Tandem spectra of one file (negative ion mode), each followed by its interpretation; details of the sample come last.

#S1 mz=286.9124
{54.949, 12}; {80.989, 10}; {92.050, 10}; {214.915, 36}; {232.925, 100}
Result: Likely inorganic or metal-containing ion. Estimated probability 0.65. Eluted at 16.2 min. CE 77.

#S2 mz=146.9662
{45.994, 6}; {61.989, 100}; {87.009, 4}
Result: Likely inorganic or metal-containing ion. A better scan would help confirm this. Estimated probability 0.78. Eluted at 16.2 min. CE 77.

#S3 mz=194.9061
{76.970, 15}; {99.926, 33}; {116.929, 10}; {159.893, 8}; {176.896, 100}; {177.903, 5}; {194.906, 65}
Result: Likely inorganic or metal-containing ion. Estimated probability 0.80. Eluted at 16.2 min. CE 77.

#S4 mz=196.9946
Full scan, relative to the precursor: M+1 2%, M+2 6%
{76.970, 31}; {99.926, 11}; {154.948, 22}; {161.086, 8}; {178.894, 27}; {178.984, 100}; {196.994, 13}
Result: Likely inorganic or metal-containing ion. Estimated probability 0.80. Eluted at 16.2 min. CE 77.

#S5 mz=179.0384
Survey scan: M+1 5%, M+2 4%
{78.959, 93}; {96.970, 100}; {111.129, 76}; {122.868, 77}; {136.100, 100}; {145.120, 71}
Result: Tentative composition C6H11O4S-. A better scan would help confirm this. Much of the strong signal is not assigned to this ion. Eluted at 16.1 min. CE 77.

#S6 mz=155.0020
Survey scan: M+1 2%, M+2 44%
{52.978, 40}; {76.970, 100} (CHO2S- loss of C2H6O3); {129.890, 39}
Result: Tentative composition C3H7O5S-. Estimated probability 0.83. Eluted at 16.2 min. CE 77.
Structure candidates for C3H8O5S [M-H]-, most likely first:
methyl 2,2-dihydroxyethanesulfonate, COS(=O)(=O)CC(O)O 0.14
2-hydroxypropan-2-yl hydrogen sulfate, CC(C)(O)OS(=O)(=O)O 0.03
none of these 0.83

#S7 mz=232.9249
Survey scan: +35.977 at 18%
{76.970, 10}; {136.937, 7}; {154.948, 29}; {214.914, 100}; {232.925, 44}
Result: Likely inorganic or metal-containing ion. Estimated probability 0.80. Eluted at 16.2 min. CE 77.

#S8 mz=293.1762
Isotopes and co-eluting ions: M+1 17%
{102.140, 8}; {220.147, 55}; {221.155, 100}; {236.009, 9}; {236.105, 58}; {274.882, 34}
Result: Formula candidates: C17H25O4- (score 0.85, explains 68%). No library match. Eluted at 16.2 min. CE 77.

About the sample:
Organism or sample type: Escherichia coli
Acquired on: Thermo Orbitrap Exploris 240
Time: 4 h
Dose: 4x MIC
Strain: clinical isolate
Material: bacterial cell pellet
Project: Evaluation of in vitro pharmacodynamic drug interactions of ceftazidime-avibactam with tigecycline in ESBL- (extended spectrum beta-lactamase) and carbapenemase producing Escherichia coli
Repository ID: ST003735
